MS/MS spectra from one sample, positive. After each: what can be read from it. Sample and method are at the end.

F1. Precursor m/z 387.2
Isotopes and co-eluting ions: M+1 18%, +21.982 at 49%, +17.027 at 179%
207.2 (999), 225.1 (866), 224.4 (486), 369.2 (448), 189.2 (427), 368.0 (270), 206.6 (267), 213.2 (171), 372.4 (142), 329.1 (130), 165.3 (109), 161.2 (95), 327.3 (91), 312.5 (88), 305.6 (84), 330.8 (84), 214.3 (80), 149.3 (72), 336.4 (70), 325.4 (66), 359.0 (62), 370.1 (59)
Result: Ion formula probably C19H31O8+. The call may need more than this one scan. It comes off at 1115 s. Energy setting: 35.

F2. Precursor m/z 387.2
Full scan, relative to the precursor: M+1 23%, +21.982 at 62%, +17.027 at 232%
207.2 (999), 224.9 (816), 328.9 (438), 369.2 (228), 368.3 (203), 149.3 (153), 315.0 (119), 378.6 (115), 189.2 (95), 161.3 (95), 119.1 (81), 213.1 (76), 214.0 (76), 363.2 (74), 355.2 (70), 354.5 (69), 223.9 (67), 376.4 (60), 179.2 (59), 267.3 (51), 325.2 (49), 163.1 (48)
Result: Ion formula probably C19H31O8+. The call may need more than this one scan. It comes off at 1113 s. Energy setting: 35.

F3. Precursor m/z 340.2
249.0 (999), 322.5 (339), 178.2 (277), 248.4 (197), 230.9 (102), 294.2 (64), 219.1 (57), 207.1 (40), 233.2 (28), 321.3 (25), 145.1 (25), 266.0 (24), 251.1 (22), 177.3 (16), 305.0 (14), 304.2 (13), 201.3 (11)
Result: Ion formula probably C13H26NO9+. The call may need more than this one scan. It comes off at 1137 s. Energy setting: 35.

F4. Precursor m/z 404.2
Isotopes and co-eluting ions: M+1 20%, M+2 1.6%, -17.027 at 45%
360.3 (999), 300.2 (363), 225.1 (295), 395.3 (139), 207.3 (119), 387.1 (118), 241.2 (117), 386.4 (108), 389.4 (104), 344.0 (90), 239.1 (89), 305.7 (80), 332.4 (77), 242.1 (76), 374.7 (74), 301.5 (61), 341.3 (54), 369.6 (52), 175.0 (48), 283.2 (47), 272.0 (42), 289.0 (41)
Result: Ion formula probably C19H34NO8+. The call may need more than this one scan. It comes off at 1121 s. Energy setting: 35.

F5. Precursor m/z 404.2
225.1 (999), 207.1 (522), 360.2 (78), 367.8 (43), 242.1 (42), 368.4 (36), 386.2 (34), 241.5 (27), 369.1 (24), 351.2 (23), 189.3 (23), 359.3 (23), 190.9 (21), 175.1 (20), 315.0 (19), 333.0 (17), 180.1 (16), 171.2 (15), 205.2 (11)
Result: Ion formula probably C19H34NO8+. The call may need more than this one scan. The spectrum may be mixed. It comes off at 1103 s. Energy setting: 35.

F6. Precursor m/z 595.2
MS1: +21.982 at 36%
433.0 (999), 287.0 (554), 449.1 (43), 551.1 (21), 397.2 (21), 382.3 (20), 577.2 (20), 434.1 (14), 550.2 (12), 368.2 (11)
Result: Ion formula probably C27H31O15+. The call may need more than this one scan. It comes off at 1154 s. Energy setting: 35.

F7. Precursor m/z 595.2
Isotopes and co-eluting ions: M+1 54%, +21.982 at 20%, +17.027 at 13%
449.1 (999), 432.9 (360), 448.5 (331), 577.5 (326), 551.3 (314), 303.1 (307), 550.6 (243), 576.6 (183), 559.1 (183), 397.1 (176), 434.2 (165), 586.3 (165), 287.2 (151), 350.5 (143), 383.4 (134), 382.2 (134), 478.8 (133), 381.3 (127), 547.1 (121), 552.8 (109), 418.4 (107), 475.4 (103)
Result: Ion formula probably C27H31O15+. The call may need more than this one scan. It comes off at 1174 s. Energy setting: 35.

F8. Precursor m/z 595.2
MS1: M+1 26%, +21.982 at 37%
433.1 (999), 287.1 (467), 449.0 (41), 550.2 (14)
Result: Ion formula probably C27H31O15+. The call may need more than this one scan. Confidence 0.84. It comes off at 1156 s. Energy setting: 35.

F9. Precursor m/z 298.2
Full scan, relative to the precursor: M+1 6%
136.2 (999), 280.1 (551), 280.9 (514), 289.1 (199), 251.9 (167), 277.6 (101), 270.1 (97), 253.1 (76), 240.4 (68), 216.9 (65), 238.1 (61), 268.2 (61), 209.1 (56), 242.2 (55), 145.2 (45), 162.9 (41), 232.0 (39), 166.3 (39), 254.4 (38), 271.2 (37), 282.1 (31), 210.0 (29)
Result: Ion formula probably C12H28NO7+. The call may need more than this one scan. It comes off at 1143 s. Energy setting: 35.

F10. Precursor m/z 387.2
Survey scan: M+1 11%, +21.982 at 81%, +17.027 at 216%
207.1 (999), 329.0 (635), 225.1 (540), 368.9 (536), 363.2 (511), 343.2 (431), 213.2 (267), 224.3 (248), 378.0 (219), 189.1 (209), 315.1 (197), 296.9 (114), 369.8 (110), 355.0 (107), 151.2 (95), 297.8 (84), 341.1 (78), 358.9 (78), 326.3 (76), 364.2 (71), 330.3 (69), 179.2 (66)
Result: Ion formula probably C19H31O8+. The call may need more than this one scan. It comes off at 1123 s. Energy setting: 35.

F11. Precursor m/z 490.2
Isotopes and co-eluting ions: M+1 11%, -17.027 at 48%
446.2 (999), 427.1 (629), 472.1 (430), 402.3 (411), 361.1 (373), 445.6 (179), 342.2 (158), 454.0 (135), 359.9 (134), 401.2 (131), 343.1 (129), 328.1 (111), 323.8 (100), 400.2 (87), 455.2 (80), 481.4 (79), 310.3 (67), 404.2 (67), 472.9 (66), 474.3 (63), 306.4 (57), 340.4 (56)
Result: Ion formula probably C23H32N5O7+. The call may need more than this one scan. It comes off at 1218 s. Energy setting: 35.

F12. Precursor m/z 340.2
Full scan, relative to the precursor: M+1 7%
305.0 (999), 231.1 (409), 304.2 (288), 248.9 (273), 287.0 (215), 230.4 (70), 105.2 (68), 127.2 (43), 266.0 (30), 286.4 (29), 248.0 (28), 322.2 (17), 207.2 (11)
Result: Ion formula probably C13H26NO9+. The call may need more than this one scan. It comes off at 1174 s. Energy setting: 35.

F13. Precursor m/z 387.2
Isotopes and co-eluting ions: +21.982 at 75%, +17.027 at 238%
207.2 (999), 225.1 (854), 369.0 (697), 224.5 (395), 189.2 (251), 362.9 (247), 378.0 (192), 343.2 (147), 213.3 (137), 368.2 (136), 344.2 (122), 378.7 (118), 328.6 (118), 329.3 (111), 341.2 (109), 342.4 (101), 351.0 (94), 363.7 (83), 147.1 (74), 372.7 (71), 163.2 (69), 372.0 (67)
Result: Ion formula probably C19H31O8+. The call may need more than this one scan. It comes off at 1111 s. Energy setting: 35.

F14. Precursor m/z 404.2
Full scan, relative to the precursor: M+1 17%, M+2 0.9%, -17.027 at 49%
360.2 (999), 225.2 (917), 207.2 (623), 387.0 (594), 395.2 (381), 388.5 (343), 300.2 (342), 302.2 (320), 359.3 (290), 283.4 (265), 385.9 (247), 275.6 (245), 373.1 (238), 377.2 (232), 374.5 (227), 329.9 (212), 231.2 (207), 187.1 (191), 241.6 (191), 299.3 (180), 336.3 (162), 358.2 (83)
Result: Ion formula probably C19H34NO8+. The call may need more than this one scan. It comes off at 1119 s. Energy setting: 35.

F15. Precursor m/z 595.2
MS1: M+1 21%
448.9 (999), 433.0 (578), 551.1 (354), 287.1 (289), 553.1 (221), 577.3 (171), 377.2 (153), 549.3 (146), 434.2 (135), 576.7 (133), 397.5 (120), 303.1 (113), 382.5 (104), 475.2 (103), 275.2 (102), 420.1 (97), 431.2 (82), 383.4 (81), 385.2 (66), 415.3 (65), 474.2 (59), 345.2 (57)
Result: Ion formula probably C27H31O15+. The call may need more than this one scan. It comes off at 1172 s. Energy setting: 35.

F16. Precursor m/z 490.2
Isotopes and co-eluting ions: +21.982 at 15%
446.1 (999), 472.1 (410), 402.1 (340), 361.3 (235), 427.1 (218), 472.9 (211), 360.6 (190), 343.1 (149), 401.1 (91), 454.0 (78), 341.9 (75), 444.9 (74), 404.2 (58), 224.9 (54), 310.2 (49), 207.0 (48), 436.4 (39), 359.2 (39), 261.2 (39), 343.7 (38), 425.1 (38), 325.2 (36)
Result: Ion formula probably C23H32N5O7+. The call may need more than this one scan. It comes off at 1212 s. Energy setting: 35.

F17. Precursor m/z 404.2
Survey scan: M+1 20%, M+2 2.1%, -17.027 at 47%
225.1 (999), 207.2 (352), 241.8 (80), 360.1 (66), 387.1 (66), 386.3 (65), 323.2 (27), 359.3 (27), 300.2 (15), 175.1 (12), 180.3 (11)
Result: Ion formula probably C19H34NO8+. The call may need more than this one scan. It comes off at 1117 s. Energy setting: 35.

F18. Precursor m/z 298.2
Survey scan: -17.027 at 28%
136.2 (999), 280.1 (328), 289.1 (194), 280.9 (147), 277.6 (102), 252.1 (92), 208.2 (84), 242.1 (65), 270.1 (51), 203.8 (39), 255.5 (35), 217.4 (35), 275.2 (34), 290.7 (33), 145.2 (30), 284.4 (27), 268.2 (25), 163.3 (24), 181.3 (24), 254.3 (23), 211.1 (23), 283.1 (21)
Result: Ion formula probably C12H28NO7+. The call may need more than this one scan. It comes off at 1145 s. Energy setting: 35.

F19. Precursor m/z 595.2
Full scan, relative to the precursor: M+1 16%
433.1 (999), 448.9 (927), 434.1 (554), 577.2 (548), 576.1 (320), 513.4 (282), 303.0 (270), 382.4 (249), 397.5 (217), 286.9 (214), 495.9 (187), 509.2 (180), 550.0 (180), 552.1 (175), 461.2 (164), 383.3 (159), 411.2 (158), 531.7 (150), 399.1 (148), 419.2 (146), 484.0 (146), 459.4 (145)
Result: Ion formula probably C27H31O15+. The call may need more than this one scan. It comes off at 1177 s. Energy setting: 35.

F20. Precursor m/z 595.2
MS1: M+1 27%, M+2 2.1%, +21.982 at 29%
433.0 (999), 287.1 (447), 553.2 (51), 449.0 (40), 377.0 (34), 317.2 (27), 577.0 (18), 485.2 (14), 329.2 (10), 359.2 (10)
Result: Ion formula probably C27H31O15+. The call may need more than this one scan. It comes off at 1163 s. Energy setting: 35.

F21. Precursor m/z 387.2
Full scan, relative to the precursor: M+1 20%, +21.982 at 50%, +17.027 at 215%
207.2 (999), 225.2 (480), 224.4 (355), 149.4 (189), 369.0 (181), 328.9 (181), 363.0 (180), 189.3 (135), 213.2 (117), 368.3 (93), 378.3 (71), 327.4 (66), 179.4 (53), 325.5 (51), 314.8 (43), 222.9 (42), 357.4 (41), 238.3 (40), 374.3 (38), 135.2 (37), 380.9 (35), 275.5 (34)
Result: Ion formula probably C19H31O8+. The call may need more than this one scan. It comes off at 1117 s. Energy setting: 35.

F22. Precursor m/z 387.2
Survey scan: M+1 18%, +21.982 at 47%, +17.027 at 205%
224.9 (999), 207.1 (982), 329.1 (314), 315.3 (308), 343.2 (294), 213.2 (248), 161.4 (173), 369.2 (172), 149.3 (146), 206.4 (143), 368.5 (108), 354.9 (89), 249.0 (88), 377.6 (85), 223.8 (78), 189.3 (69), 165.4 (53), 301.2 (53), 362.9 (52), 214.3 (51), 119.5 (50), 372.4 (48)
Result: Ion formula probably C19H31O8+. The call may need more than this one scan. It comes off at 1119 s. Energy setting: 35.

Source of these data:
Organism listed for the study: Arabidopsis thaliana
MS platform: LTQ-FT (Thermo Fisher Scientific)
Sample: tissue: leaf; isolate: KDRI2022_SE20_AT0001; genotype: wild-type; organism: Arabidopsis thaliana
Dataset: Arabidopsis thaliana leaf metabolite analysis for a software test
